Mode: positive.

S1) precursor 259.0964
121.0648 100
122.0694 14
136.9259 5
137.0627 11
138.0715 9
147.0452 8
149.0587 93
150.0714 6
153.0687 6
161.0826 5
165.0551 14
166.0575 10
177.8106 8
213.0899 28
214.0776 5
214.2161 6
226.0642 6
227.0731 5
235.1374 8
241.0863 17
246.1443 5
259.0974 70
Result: Ion C15H15O4+, likely [M+H]+ of C15H14O4; structure open. This scan alone may not settle the call. Retention time: 4.4 min.
Peak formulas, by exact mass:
121.0648: C8H9O+
149.0587: C9H9O2+
153.0687: C12H9+
165.0551: C9H9O3+ (C6H6O lost)
213.0899: C14H13O2+ (CH2O2 lost)
241.0863: C15H13O3+ (H2O lost)
259.0974: C15H15O4+ (precursor)
Structure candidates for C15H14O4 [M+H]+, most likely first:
O-Desmethylangolensin, CC(C(=O)c1ccc(O)cc1O)c1ccc(O)cc1, p=0.19
something else, p=0.81

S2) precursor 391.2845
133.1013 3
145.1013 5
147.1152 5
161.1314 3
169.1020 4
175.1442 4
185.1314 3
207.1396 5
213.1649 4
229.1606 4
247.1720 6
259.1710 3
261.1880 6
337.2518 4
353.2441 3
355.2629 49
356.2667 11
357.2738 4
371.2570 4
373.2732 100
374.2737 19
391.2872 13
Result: Tentatively cholic acid, CC(CCC(=O)O)C1CCC2C3C(O)CC4CC(O)CCC4(C)C3CC(O)C12C or a related isomer (C24H40O5, [M+H-H2O]+). Likely class: Steroids and steroid derivatives. Retention time: 4.5 min.
Peak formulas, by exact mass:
145.1013: C11H13+
147.1152: C11H15+
213.1649: C16H21+
337.2518: C24H33O+ (3 H2O lost)
355.2629: C24H35O2+ (2 H2O lost)
373.2732: C24H37O3+ (H2O lost)
391.2872: C24H39O4+ (precursor)
Structure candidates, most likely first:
3beta-Hydroxy-11-oxo-5beta-cholan-24-oic Acid, CC(CCC(=O)O)C1CCC2C3CCC4CC(O)CCC4(C)C3C(=O)CC12C as [M+H]+, p=0.06
cholic acid, CC(CCC(=O)O)C1CCC2C3C(O)CC4CC(O)CCC4(C)C3CC(O)C12C as [M+H-H2O]+, p=0.04
3a,7k-chenodeoxy-cholic-acid, CC(CCC(=O)O)C1CCC2C3C(=O)CC4CC(O)CCC4(C)C3CCC12C as [M+H]+, p=0.04
something else, p=0.86

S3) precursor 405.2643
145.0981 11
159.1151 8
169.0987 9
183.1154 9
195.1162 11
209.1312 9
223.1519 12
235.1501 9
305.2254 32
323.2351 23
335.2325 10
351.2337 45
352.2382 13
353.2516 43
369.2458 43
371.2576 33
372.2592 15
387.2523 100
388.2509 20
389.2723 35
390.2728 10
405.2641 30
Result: Ion C24H37O5+, likely [M+H]+ of C24H36O5; structure open. Likely class: Steroids and steroid derivatives. Retention time: 4.5 min.
Peak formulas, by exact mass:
183.1154: C14H15+
195.1162: C15H15+
209.1312: C16H17+
223.1519: C10H23O5+
305.2254: C23H29+
323.2351: C23H31O+ (CH6O4 lost)
351.2337: C24H31O2+ (3 H2O lost)
387.2523: C24H35O4+ (H2O lost)
405.2641: C24H37O5+ (precursor)

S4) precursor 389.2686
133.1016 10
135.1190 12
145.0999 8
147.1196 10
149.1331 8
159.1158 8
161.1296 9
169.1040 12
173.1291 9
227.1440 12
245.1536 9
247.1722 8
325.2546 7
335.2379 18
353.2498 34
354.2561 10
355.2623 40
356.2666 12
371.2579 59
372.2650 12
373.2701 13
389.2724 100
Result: Mass differences fit H2O to 371.2579, 3 H2O to 335.2379. Low-mass fragments fit 149.1331 C11H17+, 133.1016 C10H13+. No formula scored well. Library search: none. Retention time: 4.4 min.

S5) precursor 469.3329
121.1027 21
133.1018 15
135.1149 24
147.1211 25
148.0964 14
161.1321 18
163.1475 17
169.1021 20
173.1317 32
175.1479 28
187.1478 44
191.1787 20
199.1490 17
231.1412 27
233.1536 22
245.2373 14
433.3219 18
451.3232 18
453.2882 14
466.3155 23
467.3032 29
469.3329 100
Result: Best ion formula, uncertain: C30H45O4+. Retention time: 4.6 min.

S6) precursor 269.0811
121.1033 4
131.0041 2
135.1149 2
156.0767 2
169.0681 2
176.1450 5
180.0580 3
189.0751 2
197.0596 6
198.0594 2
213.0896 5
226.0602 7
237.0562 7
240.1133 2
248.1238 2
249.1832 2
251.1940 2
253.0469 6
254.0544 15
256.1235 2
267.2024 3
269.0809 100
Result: Composition C16H13O4+; not identified further. Retention time: 4.6 min.

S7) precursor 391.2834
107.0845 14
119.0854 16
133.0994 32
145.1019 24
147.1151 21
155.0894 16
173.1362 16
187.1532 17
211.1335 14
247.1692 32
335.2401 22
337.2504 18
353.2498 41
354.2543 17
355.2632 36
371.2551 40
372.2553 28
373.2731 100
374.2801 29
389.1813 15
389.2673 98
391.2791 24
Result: Composition C24H39O4+; not identified further. Retention time: 4.6 min.

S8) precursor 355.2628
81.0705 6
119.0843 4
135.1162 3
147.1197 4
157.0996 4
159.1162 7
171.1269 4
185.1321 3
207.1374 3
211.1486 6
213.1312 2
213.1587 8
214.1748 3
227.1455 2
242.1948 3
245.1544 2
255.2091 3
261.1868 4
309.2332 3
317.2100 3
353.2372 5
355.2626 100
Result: Best ion formula, uncertain: C24H35O2+. Retention time: 4.4 min.

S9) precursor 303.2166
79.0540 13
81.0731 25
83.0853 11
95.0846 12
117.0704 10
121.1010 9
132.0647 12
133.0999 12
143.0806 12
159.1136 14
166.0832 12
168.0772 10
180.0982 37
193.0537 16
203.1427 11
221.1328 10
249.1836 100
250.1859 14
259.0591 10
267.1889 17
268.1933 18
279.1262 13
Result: Best ion formula, uncertain: C16H31O5+. Retention time: 4.6 min.
Peak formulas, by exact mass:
79.0540: C6H7+
83.0853: C6H11+
95.0846: C7H11+
117.0704: C9H9+
121.1010: C9H13+
133.0999: C10H13+
203.1427: C14H19O+
249.1836: C16H25O2+ (3 H2O lost)

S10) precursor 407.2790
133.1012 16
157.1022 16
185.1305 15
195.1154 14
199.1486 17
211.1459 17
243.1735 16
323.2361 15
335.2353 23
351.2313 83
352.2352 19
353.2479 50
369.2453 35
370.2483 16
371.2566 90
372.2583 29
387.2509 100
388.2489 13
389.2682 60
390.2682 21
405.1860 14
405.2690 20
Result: Composition C24H39O5+; not identified further. Retention time: 4.4 min.

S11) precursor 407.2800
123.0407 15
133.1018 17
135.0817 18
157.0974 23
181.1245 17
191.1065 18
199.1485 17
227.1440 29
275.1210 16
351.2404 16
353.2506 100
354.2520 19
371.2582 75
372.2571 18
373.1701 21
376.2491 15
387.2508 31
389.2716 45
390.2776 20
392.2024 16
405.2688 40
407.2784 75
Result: Composition C24H39O5+; not identified further. Retention time: 4.6 min.

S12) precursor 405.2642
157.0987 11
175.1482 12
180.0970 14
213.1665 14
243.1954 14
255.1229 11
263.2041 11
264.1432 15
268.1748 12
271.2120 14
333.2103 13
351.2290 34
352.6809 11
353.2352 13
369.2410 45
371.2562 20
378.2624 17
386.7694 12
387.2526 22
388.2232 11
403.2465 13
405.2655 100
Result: Composition C24H37O5+; not identified further. Retention time: 4.6 min.

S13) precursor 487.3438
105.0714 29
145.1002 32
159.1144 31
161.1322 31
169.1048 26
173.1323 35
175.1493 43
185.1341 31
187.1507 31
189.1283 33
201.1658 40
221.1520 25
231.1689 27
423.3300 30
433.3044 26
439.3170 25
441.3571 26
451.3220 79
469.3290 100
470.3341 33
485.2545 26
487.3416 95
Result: Composition C30H47O5+; not identified further. Retention time: 4.6 min.

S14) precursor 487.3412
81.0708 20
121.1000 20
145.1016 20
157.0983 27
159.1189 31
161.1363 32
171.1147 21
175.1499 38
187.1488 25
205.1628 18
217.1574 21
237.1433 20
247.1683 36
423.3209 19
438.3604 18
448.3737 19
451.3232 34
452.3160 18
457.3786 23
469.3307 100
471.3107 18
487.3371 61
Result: Composition C30H47O5+; not identified further. Retention time: 4.7 min.

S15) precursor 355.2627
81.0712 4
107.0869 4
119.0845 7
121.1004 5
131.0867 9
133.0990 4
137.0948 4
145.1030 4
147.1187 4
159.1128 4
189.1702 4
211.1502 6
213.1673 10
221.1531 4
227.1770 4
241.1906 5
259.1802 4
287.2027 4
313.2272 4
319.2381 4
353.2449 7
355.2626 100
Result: Best ion formula, uncertain: C24H35O2+. Retention time: 4.4 min.

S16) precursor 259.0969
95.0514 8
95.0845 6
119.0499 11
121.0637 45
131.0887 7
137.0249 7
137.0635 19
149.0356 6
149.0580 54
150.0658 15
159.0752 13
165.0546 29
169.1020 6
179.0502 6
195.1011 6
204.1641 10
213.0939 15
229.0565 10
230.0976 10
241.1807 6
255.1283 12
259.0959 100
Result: Ion C15H15O4+, likely [M+H]+ of C15H14O4; structure open. Retention time: 4.4 min.

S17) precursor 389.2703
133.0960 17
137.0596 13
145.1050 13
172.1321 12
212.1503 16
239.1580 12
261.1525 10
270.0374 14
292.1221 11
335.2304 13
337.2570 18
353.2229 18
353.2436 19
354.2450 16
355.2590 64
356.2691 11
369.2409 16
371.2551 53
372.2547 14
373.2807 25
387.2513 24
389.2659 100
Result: Best ion formula, uncertain: C24H37O4+. Retention time: 4.6 min.

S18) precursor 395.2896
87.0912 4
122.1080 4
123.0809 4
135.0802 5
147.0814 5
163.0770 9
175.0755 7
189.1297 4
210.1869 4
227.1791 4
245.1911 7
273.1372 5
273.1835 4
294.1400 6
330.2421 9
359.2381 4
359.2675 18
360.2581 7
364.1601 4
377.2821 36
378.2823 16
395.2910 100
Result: Best ion formula, uncertain: C22H39N2O4+. Retention time: 4.6 min.
Peak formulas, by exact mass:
87.0912: C4H11N2+
123.0809: C8H11O+
135.0802: C9H11O+
147.0814: C10H11O+
175.0755: C11H11O2+
245.1911: C17H25O+
330.2421: C21H32NO2+ (CH7NO2 lost)
359.2675: C22H35N2O2+ (2 H2O lost)
377.2821: C22H37N2O3+ (H2O lost)
395.2910: C22H39N2O4+ (precursor)

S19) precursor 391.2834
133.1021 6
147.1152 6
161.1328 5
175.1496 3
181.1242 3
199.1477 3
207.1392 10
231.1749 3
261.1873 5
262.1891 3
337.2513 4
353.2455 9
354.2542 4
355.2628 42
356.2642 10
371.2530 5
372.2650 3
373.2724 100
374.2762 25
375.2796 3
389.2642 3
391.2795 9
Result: Tentatively cholic acid, CC(CCC(=O)O)C1CCC2C3C(O)CC4CC(O)CCC4(C)C3CC(O)C12C or a related isomer (C24H40O5, [M+H-H2O]+). Likely class: Steroids and steroid derivatives. Retention time: 4.5 min.
Peak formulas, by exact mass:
133.1021: C10H13+
147.1152: C11H15+
161.1328: C12H17+
207.1392: C13H19O2+
355.2628: C24H35O2+ (2 H2O lost)
373.2724: C24H37O3+ (H2O lost)
391.2795: C24H39O4+ (precursor)
Structure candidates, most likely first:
3beta-Hydroxy-11-oxo-5beta-cholan-24-oic Acid, CC(CCC(=O)O)C1CCC2C3CCC4CC(O)CCC4(C)C3C(=O)CC12C as [M+H]+, p=0.06
cholic acid, CC(CCC(=O)O)C1CCC2C3C(O)CC4CC(O)CCC4(C)C3CC(O)C12C as [M+H-H2O]+, p=0.04
3a,7k-chenodeoxy-cholic-acid, CC(CCC(=O)O)C1CCC2C3C(=O)CC4CC(O)CCC4(C)C3CCC12C as [M+H]+, p=0.04
something else, p=0.86

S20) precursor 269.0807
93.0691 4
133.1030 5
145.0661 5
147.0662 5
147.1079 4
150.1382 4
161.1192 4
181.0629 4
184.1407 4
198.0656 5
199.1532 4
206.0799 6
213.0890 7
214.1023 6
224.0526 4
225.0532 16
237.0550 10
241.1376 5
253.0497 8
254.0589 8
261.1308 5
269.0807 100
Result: Composition C16H13O4+; not identified further. Retention time: 4.6 min.

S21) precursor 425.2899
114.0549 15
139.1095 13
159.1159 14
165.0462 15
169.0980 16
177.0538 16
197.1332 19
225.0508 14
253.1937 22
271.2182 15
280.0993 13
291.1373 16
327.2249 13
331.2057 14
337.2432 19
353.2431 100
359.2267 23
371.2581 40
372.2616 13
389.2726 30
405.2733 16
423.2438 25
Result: Ion C24H41O6+, likely [M+H]+ of C24H40O6; structure open. Much of the strong signal is not assigned to this ion. Retention time: 4.6 min.

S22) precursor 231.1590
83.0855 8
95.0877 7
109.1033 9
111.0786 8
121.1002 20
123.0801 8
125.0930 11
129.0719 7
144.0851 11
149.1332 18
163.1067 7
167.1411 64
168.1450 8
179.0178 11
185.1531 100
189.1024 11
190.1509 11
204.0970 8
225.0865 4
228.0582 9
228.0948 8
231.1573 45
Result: Ion C12H23O4+, likely [M+H]+ of C12H22O4; structure open. Retention time: 4.5 min.
Peak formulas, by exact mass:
83.0855: C6H11+
121.1002: C9H13+
123.0801: C8H11O+
149.1332: C11H17+ (CH6O4 lost)
185.1531: C11H21O2+ (CH2O2 lost)
231.1573: C12H23O4+ (precursor)

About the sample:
Organism: Mus musculus
Instrument: maXis
Material: cecum
Title: CalTech murine model autism study
Tags: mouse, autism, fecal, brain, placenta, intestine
